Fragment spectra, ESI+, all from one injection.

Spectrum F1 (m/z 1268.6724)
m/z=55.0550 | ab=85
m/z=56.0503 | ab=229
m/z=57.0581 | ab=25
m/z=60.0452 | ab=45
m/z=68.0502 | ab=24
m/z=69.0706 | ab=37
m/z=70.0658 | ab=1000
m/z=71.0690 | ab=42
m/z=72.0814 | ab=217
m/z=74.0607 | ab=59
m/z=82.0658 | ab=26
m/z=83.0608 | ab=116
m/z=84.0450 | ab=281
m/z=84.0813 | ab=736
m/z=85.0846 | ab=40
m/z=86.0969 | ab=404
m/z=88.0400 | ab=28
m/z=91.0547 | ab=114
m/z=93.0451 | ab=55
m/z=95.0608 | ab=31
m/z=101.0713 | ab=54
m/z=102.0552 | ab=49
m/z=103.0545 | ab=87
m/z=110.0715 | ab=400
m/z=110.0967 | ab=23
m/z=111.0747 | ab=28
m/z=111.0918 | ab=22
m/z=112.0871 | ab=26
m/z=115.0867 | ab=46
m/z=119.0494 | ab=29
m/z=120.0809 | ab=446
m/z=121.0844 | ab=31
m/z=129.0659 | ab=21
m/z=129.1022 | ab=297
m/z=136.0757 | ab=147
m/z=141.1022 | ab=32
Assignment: No annotation. Retention 5.8 min.

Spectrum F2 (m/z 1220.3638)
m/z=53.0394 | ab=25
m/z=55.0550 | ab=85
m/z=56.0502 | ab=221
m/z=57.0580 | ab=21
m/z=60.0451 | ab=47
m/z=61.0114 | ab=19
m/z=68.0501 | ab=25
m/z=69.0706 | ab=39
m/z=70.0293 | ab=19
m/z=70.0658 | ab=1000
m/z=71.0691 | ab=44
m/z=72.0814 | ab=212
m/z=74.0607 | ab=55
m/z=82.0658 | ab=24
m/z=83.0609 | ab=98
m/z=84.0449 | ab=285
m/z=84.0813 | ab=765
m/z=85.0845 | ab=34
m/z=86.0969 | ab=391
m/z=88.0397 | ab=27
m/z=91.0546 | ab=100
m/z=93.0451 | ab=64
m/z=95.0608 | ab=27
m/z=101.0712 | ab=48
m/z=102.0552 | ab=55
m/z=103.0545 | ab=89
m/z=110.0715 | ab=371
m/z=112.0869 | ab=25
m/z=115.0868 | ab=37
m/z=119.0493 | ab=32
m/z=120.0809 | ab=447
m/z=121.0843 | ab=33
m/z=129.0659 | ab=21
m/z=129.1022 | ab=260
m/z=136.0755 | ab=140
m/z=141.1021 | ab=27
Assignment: No confident match or formula. Retention 5.8 min.

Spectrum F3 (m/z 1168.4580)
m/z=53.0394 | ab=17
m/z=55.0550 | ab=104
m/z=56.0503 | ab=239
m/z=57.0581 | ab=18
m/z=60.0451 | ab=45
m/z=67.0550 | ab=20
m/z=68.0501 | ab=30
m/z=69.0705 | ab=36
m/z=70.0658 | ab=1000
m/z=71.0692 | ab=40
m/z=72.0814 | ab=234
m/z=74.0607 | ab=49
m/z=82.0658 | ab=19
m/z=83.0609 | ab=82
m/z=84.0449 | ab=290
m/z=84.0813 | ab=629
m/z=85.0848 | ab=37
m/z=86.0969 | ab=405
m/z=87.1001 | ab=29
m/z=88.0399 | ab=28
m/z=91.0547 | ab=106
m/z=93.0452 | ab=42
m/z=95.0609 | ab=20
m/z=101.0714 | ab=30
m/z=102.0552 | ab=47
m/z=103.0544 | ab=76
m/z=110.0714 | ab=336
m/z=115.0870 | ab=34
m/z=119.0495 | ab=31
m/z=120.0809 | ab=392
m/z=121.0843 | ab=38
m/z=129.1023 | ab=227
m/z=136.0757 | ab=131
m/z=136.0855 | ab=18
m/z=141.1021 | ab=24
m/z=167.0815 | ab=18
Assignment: No confident match or formula. Retention 5.8 min.

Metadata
Source: Mus musculus
MS platform: Q Exactive
Preparation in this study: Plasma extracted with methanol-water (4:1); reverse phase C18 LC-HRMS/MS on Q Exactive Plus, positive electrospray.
Sample: method: C18 positive, Q Exactive Plus; treatment: antibiotics; material: blood plasma; health: healthy; strain: C57Bl/6j; extract: methanol-water (4:1)
Data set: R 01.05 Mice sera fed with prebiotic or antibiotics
